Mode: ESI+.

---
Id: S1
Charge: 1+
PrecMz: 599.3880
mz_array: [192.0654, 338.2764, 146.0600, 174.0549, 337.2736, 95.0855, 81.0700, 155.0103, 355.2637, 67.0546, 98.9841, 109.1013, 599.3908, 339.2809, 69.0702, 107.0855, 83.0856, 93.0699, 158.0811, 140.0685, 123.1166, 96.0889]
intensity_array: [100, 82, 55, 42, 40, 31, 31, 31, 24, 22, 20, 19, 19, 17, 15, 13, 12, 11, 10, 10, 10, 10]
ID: Small ions: 123.1166 C9H15+, 109.1013 C8H13+, 107.0855 C8H11+, 95.0855 C7H11+, 93.0699 C7H9+, 83.0856 C6H11+, 81.0700 C6H9+, 69.0702 C5H9+, 67.0546 C5H7+. Retention 301 s.

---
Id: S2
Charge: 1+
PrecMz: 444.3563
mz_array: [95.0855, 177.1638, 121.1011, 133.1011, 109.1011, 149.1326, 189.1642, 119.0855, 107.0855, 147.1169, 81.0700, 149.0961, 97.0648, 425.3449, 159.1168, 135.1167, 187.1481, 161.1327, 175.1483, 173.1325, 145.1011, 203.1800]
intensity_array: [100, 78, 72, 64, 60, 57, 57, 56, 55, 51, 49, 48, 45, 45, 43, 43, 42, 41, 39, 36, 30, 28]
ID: Ion formula C29H47O3+; adduct and structure open. The selected precursor is its M+1 isotope peak. Retention 297 s.

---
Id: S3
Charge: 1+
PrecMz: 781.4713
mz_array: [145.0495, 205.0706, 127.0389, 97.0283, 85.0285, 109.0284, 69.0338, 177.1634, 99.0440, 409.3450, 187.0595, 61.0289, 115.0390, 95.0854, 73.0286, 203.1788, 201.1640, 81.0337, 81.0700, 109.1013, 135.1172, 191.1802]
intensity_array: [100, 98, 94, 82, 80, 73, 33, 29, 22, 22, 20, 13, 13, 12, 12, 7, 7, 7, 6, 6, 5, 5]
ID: C42H69O13+; most likely C42H68O13 as [M+H]+. No structure assigned. Retention 293 s.
Peaks: m/z 409.3450 C29H45O+; m/z 205.0706 C8H13O6+; m/z 203.1788 C15H23+; m/z 201.1640 C15H21+; m/z 191.1802 C14H23+; m/z 187.0595 C8H11O5+; m/z 177.1634 C13H21+; m/z 145.0495 C6H9O4+; m/z 135.1172 C10H15+; m/z 127.0389 C6H7O3+; m/z 115.0390 C5H7O3+; m/z 109.1013 C8H13+; m/z 109.0284 C6H5O2+; m/z 99.0440 C5H7O2+; m/z 97.0283 C5H5O2+; m/z 95.0854 C7H11+; m/z 85.0285 C4H5O2+; m/z 81.0700 C6H9+; m/z 81.0337 C5H5O+; m/z 73.0286 C3H5O2+; m/z 69.0338 C4H5O+; m/z 61.0289 C2H5O2+

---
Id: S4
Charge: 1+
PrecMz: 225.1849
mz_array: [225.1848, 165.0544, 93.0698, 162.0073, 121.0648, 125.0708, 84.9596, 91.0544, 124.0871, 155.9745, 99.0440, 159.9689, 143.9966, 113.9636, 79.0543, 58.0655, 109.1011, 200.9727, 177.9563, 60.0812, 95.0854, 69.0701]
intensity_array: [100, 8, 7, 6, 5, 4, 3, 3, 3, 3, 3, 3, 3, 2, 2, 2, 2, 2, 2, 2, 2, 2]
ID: C14H25O2+; most likely C14H24O2 as [M+H]+. No structure assigned. Retention 287 s.

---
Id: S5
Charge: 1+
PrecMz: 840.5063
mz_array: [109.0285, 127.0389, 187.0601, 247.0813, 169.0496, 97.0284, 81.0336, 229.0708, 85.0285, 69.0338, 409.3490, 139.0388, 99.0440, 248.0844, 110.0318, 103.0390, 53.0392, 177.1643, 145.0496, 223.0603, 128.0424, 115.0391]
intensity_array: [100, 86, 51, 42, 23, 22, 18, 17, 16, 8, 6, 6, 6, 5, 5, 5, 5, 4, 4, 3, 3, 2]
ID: Small ions: 85.0285 C4H5O2+, 81.0336 C5H5O+, 69.0338 C4H5O+. Retention 306 s.

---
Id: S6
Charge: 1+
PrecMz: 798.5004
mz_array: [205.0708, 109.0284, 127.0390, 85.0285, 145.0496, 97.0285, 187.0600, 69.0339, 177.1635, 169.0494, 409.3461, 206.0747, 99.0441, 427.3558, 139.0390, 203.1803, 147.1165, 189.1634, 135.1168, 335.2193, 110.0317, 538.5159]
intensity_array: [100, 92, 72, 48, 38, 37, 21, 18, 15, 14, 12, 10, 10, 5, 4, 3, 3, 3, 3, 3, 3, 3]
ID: C42H72NO13+; most likely C42H68O13 as [M+NH4]+. No structure assigned. Retention 293 s.
Peaks: m/z 427.3558 C29H47O2+; m/z 409.3461 C29H45O+; m/z 205.0708 C8H13O6+; m/z 187.0600 C8H11O5+; m/z 177.1635 C13H21+; m/z 169.0494 C8H9O4+; m/z 145.0496 C6H9O4+; m/z 139.0390 C7H7O3+; m/z 127.0390 C6H7O3+; m/z 109.0284 C6H5O2+; m/z 99.0441 C5H7O2+; m/z 97.0285 C5H5O2+; m/z 85.0285 C4H5O2+; m/z 69.0339 C4H5O+

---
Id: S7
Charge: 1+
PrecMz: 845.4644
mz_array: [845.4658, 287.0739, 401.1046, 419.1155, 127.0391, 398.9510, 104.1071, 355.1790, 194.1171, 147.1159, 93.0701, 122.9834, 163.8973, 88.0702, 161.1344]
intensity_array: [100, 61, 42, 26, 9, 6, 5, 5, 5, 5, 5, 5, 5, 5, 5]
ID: C44H70NaO14+; most likely C44H70O14 as [M+Na]+. No structure assigned. This ion alone may not settle the call. Retention 305 s.
Peaks: m/z 845.4658 C44H70NaO14+ precursor; m/z 419.1155 C15H24NaO12+; m/z 401.1046 C15H22NaO11+; m/z 287.0739 C10H16NaO8+; m/z 147.1159 C11H15+; m/z 127.0391 C6H7O3+; m/z 93.0701 C7H9+

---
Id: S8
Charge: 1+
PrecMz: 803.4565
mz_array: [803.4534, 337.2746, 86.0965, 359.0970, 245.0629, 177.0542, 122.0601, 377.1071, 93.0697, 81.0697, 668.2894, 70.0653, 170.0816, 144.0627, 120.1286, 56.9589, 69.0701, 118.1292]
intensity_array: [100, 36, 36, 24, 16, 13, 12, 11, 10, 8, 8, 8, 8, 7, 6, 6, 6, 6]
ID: Small ions: 170.0816 C8H12NO3+, 93.0697 C7H9+, 86.0965 C5H12N+, 81.0697 C6H9+, 70.0653 C4H8N+, 69.0701 C5H9+. Commonly read as 86.0965 (leucine or isoleucine immonium), 70.0653 (proline immonium), though other structures fit. Retention 292 s.

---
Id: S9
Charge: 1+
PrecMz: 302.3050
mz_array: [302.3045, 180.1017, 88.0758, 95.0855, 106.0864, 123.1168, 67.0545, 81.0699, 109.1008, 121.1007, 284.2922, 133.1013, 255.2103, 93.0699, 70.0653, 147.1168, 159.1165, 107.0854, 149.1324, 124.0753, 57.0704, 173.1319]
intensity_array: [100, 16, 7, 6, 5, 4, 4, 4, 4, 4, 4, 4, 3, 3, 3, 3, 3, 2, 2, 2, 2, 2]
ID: Ion formula C18H40NO2+; adduct and structure open. Class: Fatty Acyls. Retention 294 s.
Peaks: m/z 302.3045 C18H40NO2+ precursor; m/z 149.1324 C11H17+; m/z 123.1168 C9H15+; m/z 121.1007 C9H13+; m/z 109.1008 C8H13+; m/z 107.0854 C8H11+; m/z 95.0855 C7H11+; m/z 93.0699 C7H9+; m/z 81.0699 C6H9+; m/z 67.0545 C5H7+; m/z 57.0704 C4H9+

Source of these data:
Sample origin: Mus musculus
MS platform: Q Exactive
Preparation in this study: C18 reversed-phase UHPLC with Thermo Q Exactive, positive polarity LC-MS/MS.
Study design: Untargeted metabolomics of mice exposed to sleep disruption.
Treatment: sleep disruption (group not specified)
Strain: C57BL/6N
Method: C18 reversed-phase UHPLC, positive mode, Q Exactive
Data set: ONR MouseStudy
Tags: Sleep disruption
Repository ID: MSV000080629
